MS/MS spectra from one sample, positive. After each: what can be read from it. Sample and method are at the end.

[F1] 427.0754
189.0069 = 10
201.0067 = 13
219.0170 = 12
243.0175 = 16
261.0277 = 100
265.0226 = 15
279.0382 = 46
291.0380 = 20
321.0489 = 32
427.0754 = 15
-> Mass differences fit C6H10O5 to 265.0226. Candidate ion formulas, none certain: C11H23O15S+, score 0.55. If right, neutral C11H22O15S, [M+H]+. If C11H23O15S+: fragments: 321.0489 C8H17O11S+, 291.0380 C7H15O10S+, 279.0382 C6H15O10S+, 265.0226 C5H13O10S+, 261.0277 C6H13O9S+, 243.0175 C6H11O8S+, 219.0170 C4H11O8S+, 201.0067 C4H9O7S+, 189.0069 C3H9O7S+. RT = 1.9 min

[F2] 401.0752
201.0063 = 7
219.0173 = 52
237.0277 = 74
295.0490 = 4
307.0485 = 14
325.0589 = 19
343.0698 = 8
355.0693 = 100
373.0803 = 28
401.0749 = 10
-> Reads as metal adduct ion. Confidence 0.72. RT = 2.7 min

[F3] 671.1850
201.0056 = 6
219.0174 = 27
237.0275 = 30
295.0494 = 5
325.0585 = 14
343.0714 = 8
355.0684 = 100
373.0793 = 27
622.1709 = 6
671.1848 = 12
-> Reads as siloxane background ion. Confidence 0.95. RT = 2.7 min

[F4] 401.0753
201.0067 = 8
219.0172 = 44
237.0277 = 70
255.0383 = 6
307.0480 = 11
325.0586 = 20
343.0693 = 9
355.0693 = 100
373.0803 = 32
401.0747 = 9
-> Reads as metal adduct ion. Confidence 0.72. RT = 2.7 min

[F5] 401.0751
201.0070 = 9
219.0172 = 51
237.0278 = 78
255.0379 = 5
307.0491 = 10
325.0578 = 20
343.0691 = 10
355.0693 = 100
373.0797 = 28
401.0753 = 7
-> Reads as metal adduct ion. Confidence 0.72. RT = 2.7 min

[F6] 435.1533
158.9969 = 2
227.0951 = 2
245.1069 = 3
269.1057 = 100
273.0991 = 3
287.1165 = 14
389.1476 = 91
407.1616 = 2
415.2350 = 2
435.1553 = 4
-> Reads as metal adduct ion. Confidence 0.74. RT = 3.4 min

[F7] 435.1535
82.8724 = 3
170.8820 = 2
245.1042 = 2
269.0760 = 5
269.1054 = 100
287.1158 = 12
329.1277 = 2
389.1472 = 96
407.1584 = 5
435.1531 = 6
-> Reads as metal adduct ion. Confidence 0.74. RT = 3.4 min

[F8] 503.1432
239.0581 = 12 C15H8N2Na+
257.0698 = 24 C17H9N2O+
281.0705 = 6
295.0845 = 21 C18H12N2NaO+
313.0955 = 45
331.1045 = 4 C18H16N2NaO3+
383.1006 = 4
397.1201 = 5
457.1371 = 100 C24H22N2NaO6+
475.1508 = 12
-> Ion C25H24N2NaO8+, likely [M+Na]+ of C25H24N2O8; structure open. Another ion of the same compound would help confirm this. Confidence 0.74. RT = 3.6 min

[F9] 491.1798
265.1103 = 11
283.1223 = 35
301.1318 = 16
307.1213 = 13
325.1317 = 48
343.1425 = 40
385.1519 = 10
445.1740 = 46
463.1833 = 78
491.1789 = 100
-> Mass differences fit CO to 463.1833, CH2O2 to 445.1740. RT = 3.8 min

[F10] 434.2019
57.0342 = 6 C3H5O+
71.0497 = 47 C4H7O+
83.0496 = 5 C5H7O+
85.0288 = 100 C4H5O2+
91.0546 = 14 C7H7+
111.0442 = 6 C6H7O2+
127.0392 = 6 C6H7O3+
129.0546 = 78 C6H9O3+
147.0650 = 34 C6H11O4+
164.0910 = 11 C6H14NO4+
-> Tentatively CC1OC(OC2C(OCc3ccccc3)OC(CO)C(O)C2O)C(O)C(O)C1O or a related isomer (C19H28O10, [M+NH4]+). Confidence 0.52. RT = 3.9 min.
Candidates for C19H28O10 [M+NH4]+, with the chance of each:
  hydrangeifolin I, CC1OC(OCC2OC(OCc3ccccc3)C(O)C(O)C2O)C(O)C(O)C1O: 0.15
  CC1OC(OC2C(OCc3ccccc3)OC(CO)C(O)C2O)C(O)C(O)C1O: 0.12
  not listed: 0.73

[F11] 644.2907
62.0608 = 5
193.0853 = 13 C11H13O3+
209.0804 = 15 C11H13O4+
211.0962 = 100 C11H15O4+
224.1123 = 15 C8H18NO6+
-> Best ion formula, uncertain: C30H46NO14+. Confidence 0.80. RT = 3.9 min

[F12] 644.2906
62.0608 = 7
167.0714 = 2
193.0857 = 17 C11H13O3+
209.0807 = 13 C11H13O4+
211.0962 = 100 C11H15O4+
224.1121 = 12 C8H18NO6+
407.9800 = 2
489.5576 = 2
-> Best ion formula, uncertain: C30H46NO14+. Confidence 0.80. RT = 3.9 min

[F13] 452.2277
161.0590 = 23 C10H9O2+
163.0749 = 25 C10H11O2+
167.0700 = 27 C9H11O3+
177.0539 = 10 C10H9O3+
181.0855 = 35 C10H13O3+
189.0906 = 44 C12H13O2+
191.0703 = 17 C11H11O3+
207.1013 = 100 C12H15O3+
209.0804 = 37 C11H13O4+
361.1638 = 22 C20H25O6+
-> Ion C23H34NO8+, likely [M+NH4]+ of C23H30O8; structure open. Confidence 0.74. RT = 4.0 min

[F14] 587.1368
236.0667 = 8
285.8458 = 9
301.7576 = 8
457.8806 = 8
479.0940 = 18 C23H20NaO10+
497.1042 = 15 C23H22NaO11+
509.1044 = 21 C24H22NaO11+
551.1169 = 24
569.1281 = 100 C26H26NaO13+
587.1368 = 73 precursor
-> [M+Na]+ of C26H28O14; best candidate, uncertain: Schaftoside, O=c1cc(-c2ccc(O)cc2)oc2c(C3OCC(O)C(O)C3O)c(O)c(C3OC(CO)C(O)C(O)C3O)c(O)c12. Confidence 0.59. RT = 4.0 min.
Candidates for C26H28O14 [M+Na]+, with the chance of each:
  Schaftoside, O=c1cc(-c2ccc(O)cc2)oc2c(C3OCC(O)C(O)C3O)c(O)c(C3OC(CO)C(O)C(O)C3O)c(O)c12: 0.59
  Isoschaftoside, O=c1cc(-c2ccc(O)cc2)oc2c(C3OC(CO)C(O)C(O)C3O)c(O)c(C3OCC(O)C(O)C3O)c(O)c12: 0.11
  COc1ccc(-c2cc(=O)c3c(O)c(C4OCC(O)C(O)C4O)c(O)c(C4OCC(O)C(O)C4O)c3o2)cc1O: 0.03
  not listed: 0.27

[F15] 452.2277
161.0595 = 19 C10H9O2+
163.0753 = 19 C10H11O2+
167.0703 = 20 C9H11O3+
177.0549 = 10 C10H9O3+
181.0854 = 32 C10H13O3+
189.0908 = 36 C12H13O2+
191.0702 = 21 C11H11O3+
207.1015 = 100 C12H15O3+
209.0804 = 45 C11H13O4+
361.1639 = 20 C20H25O6+
-> Ion C23H34NO8+, likely [M+NH4]+ of C23H30O8; structure open. Confidence 0.74. RT = 4.0 min

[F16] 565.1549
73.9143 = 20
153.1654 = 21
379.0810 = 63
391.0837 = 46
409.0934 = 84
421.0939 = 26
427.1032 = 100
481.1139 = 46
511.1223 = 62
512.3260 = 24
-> [M+H]+ of C26H28O14; probably Isoschaftoside, O=c1cc(-c2ccc(O)cc2)oc2c(C3OC(CO)C(O)C(O)C3O)c(O)c(C3OCC(O)C(O)C3O)c(O)c12 or a near isomer. RT = 4.0 min

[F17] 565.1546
325.0695 = 48 C18H13O6+
379.0807 = 100
397.0909 = 81 C21H17O8+
409.0919 = 60
427.1032 = 48 C22H19O9+
451.1024 = 46 C24H19O9+
469.1106 = 42 C24H21O10+
493.1100 = 39 C26H21O10+
511.1233 = 52 C26H23O11+
529.1347 = 38 C26H25O12+
-> Ion formula C26H29O14+; adduct and structure open. Confidence 1.00. RT = 4.1 min

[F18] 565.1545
325.0700 = 53 C18H13O6+
379.0804 = 100
397.0912 = 84 C21H17O8+
409.0911 = 50
427.1024 = 41 C22H19O9+
451.1020 = 39 C24H19O9+
457.1116 = 40 C23H21O10+
469.1118 = 46 C24H21O10+
511.1226 = 33 C26H23O11+
529.1335 = 43 C26H25O12+
-> Ion formula C26H29O14+; adduct and structure open. Confidence 1.00. RT = 4.1 min

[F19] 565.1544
325.0694 = 37 C18H13O6+
337.0695 = 37 C19H13O6+
355.0815 = 33 C19H15O7+
379.0784 = 100
391.0796 = 36
397.0913 = 76 C21H17O8+
409.0899 = 49
433.0882 = 33
457.1111 = 45 C23H21O10+
511.1246 = 71 C26H23O11+
-> Ion formula C26H29O14+; adduct and structure open. Confidence 1.00. RT = 4.1 min

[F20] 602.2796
163.0751 = 24 C10H11O2+
167.0701 = 100 C9H11O3+
179.0700 = 7 C10H11O3+
181.0857 = 9 C10H13O3+
193.0857 = 31 C11H13O3+
233.1170 = 8 C14H17O3+
237.1120 = 6 C13H17O4+
355.1534 = 25
387.1797 = 19
405.1903 = 32 C22H29O7+
-> Tentatively COc1cc(CC(CO)C(COC2OC(CO)C(O)C(O)C2O)Cc2cc(OC)c(O)c(OC)c2)cc(OC)c1O or a related isomer (C28H40O13, [M+NH4]+). Confidence 0.51. RT = 4.2 min.
Candidates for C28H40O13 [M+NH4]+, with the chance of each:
  COc1cc(CC(CO)C(COC2OC(CO)C(O)C(O)C2O)Cc2cc(OC)c(O)c(OC)c2)cc(OC)c1O: 0.23
  COCC(Cc1cc(OC)c(O)c(OC)c1)C(COC1OC(CO)C(O)C(O)C1O)Cc1cc(O)c(O)c(OC)c1: 0.04
  COc1cc(CC(CO)C(CO)Cc2cc(OC)c(OC3OC(CO)C(O)C(O)C3O)c(OC)c2)cc(OC)c1O: 0.03
  not listed: 0.70

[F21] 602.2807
151.0756 = 8 C9H11O2+
163.0744 = 23 C10H11O2+
167.0699 = 100 C9H11O3+
179.0706 = 9 C10H11O3+
181.0857 = 8 C10H13O3+
193.0854 = 28 C11H13O3+
323.1268 = 7 C20H19O4+
355.1537 = 25
387.1798 = 27
405.1908 = 31 C22H29O7+
-> Tentatively COc1cc(CC(CO)C(COC2OC(CO)C(O)C(O)C2O)Cc2cc(OC)c(O)c(OC)c2)cc(OC)c1O or a related isomer (C28H40O13, [M+NH4]+). Likely class: Lignan glycosides. Confidence 0.51. RT = 4.3 min.
Candidates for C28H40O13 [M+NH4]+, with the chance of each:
  COc1cc(CC(CO)C(COC2OC(CO)C(O)C(O)C2O)Cc2cc(OC)c(O)c(OC)c2)cc(OC)c1O: 0.23
  COCC(Cc1cc(OC)c(O)c(OC)c1)C(COC1OC(CO)C(O)C(O)C1O)Cc1cc(O)c(O)c(OC)c1: 0.04
  COc1cc(CC(CO)C(CO)Cc2cc(OC)c(OC3OC(CO)C(O)C(O)C3O)c(OC)c2)cc(OC)c1O: 0.03
  not listed: 0.70

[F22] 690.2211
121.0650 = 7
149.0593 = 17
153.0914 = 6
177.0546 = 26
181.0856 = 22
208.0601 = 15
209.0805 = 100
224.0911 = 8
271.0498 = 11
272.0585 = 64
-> By mass alone: 153.0914 C9H13O2+, 121.0650 C8H9O+. RT = 4.3 min

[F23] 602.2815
91.0542 = 7 C7H7+
163.0755 = 19 C10H11O2+
167.0699 = 100 C9H11O3+
179.0704 = 10 C10H11O3+
193.0862 = 26 C11H13O3+
225.0753 = 53 C11H13O5+
323.1294 = 7
355.1532 = 20
387.1805 = 17
405.1920 = 29 C22H29O7+
-> Tentatively COc1cc(CC(CO)C(COC2OC(CO)C(O)C(O)C2O)Cc2cc(OC)c(O)c(OC)c2)cc(OC)c1O or a related isomer (C28H40O13, [M+NH4]+). Confidence 0.51. RT = 4.3 min.
Candidates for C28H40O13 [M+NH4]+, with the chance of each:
  COc1cc(CC(CO)C(COC2OC(CO)C(O)C(O)C2O)Cc2cc(OC)c(O)c(OC)c2)cc(OC)c1O: 0.23
  COCC(Cc1cc(OC)c(O)c(OC)c1)C(COC1OC(CO)C(O)C(O)C1O)Cc1cc(O)c(O)c(OC)c1: 0.04
  COc1cc(CC(CO)C(CO)Cc2cc(OC)c(OC3OC(CO)C(O)C(O)C3O)c(OC)c2)cc(OC)c1O: 0.03
  not listed: 0.70

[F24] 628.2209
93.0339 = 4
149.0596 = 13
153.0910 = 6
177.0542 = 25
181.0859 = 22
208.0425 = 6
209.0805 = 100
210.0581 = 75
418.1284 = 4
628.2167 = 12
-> Candidate ion formulas, none certain: C32H38NO10S+, score 0.59. If C32H38NO10S+: assigned ions: 210.0581 C10H12NO2S+, 209.0805 C11H13O4+, 208.0425 C10H10NO2S+, 181.0859 C10H13O3+, 177.0542 C10H9O3+, 153.0910 C9H13O2+, 149.0596 C9H9O2+, 93.0339 C6H5O+. RT = 4.3 min

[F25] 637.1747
271.0604 = 13 C15H11O5+
295.0579 = 8
313.0700 = 100 C17H13O6+
313.1047 = 5
315.1344 = 8
337.0707 = 8 C19H13O6+
397.0884 = 7
415.1029 = 26 C21H19O9+
433.1124 = 48 C21H21O10+
517.1351 = 17 C25H25O12+
-> Tentatively CC(=O)OCC1OC(OC2C(c3c(O)cc(O)c4c(=O)cc(-c5ccc(O)cc5)oc34)OC(CO)C(O)C2O)C(O)C(O)C1O or a related isomer (C29H32O16, [M+H]+). Confidence 0.52. RT = 4.4 min.
Candidates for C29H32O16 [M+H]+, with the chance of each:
  CC(=O)OCC1OC(OC2C(c3c(O)cc(O)c4c(=O)cc(-c5ccc(O)cc5)oc34)OC(CO)C(O)C2O)C(O)C(O)C1O: 0.18
  not listed: 0.82

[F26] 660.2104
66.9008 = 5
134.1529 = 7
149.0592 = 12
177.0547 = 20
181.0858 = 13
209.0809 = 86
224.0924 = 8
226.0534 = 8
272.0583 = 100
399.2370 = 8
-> Candidate ion formulas, none certain: C32H38NO12S+, score 0.48. RT = 4.4 min

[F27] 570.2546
167.0700 = 11 C9H11O3+
181.0856 = 30 C10H13O3+
189.0907 = 24 C12H13O2+
207.1010 = 8 C12H15O3+
285.1115 = 11 C17H17O4+
315.1228 = 7 C18H19O5+
317.1378 = 21 C18H21O5+
331.1542 = 5 C19H23O5+
343.1533 = 28 C20H23O5+
361.1638 = 100 C20H25O6+
-> Tentatively COc1cc(C2Oc3c(OC)cc(CCCO)cc3C2COC2OC(CO)C(O)C(O)C2O)cc(OC)c1O or a related isomer (C27H36O12, [M+NH4]+). Confidence 0.52. RT = 4.4 min

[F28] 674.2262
93.0339 = 6 C6H5O+
121.0646 = 4 C8H9O+
149.0595 = 15 C9H9O2+
153.0907 = 7 C9H13O2+
177.0544 = 21 C10H9O3+
181.0857 = 20 C10H13O3+
209.0806 = 100 C11H13O4+
210.0581 = 4
254.0481 = 4 C11H12NO4S+
256.0634 = 20 C11H14NO4S+
-> Best ion formula, uncertain: C33H40NO12S+. Confidence 0.71. RT = 4.5 min

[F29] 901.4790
71.0497 = 32 C4H7O+
85.0289 = 97 C4H5O2+
115.0755 = 21 C6H11O2+
129.0546 = 63 C6H9O3+
147.0648 = 25 C6H11O4+
251.1790 = 69 C19H23+
269.1897 = 100 C19H25O+
287.2002 = 62 C19H27O2+
595.3091 = 20 C31H47O11+
739.4240 = 26 C39H63O13+
-> Ion C45H73O18+, likely [M+H]+ of C45H72O18; structure open. Likely class: Steroids and steroid derivatives. Confidence 0.85. RT = 4.5 min

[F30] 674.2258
93.0341 = 3
121.0653 = 3
149.0597 = 12 C9H9O2+
153.0909 = 6 C9H13O2+
177.0547 = 20 C10H9O3+
181.0856 = 18 C10H13O3+
209.0806 = 100 C11H13O4+
210.0589 = 3
254.0483 = 4 C11H12NO4S+
256.0633 = 20 C11H14NO4S+
-> Best ion formula, uncertain: C33H40NO12S+. Confidence 0.71. RT = 4.5 min

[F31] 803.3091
56.9220 = 5
412.1041 = 8
444.1751 = 13
606.2263 = 12 C28H39NaO13+•
641.2570 = 25 C32H42NaO12+
716.8237 = 7
803.3085 = 100 precursor
-> Ion C38H52NaO17+, likely [M+Na]+ of C38H52O17; structure open. This scan alone may not settle the call. Confidence 0.72. RT = 4.5 min

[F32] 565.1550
85.0290 = 4 C4H5O2+
271.0613 = 2
283.0596 = 30 C16H11O5+
295.0612 = 3
313.0701 = 31 C17H13O6+
337.0700 = 55 C19H13O6+
349.0699 = 10
367.0808 = 100 C20H15O7+
385.0913 = 24 C20H17O8+
403.1021 = 49 C20H19O9+
-> Tentatively O=c1cc(-c2ccc(O)cc2)oc2cc(OC3OC(CO)C(O)C(O)C3O)c(C3OCC(O)C(O)C3O)c(O)c12 or a related isomer (C26H28O14, [M+H]+). Confidence 0.52. RT = 4.5 min

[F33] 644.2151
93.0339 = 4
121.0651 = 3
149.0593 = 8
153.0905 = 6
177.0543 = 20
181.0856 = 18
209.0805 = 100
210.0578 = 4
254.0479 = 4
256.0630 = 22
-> Candidate ion formulas, none certain: C32H38NO11S+, score 0.37. RT = 4.6 min

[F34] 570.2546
167.0700 = 9 C9H11O3+
181.0859 = 18 C10H13O3+
189.0905 = 14 C12H13O2+
207.1016 = 7 C12H15O3+
285.1122 = 8 C17H17O4+
311.1282 = 3
315.1222 = 5 C18H19O5+
317.1382 = 12 C18H21O5+
343.1538 = 19 C20H23O5+
361.1639 = 100 C20H25O6+
-> Tentatively COc1cc(C2Oc3c(OC)cc(CCCO)cc3C2COC2OC(CO)C(O)C(O)C2O)cc(OC)c1O or a related isomer (C27H36O12, [M+NH4]+). Confidence 0.52. RT = 4.6 min

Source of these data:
Species: Cordyline fruticosa
Acquired on: Orbitrap Fusion
Run details: setting: botanical garden, adult live plants; material: flower
Project: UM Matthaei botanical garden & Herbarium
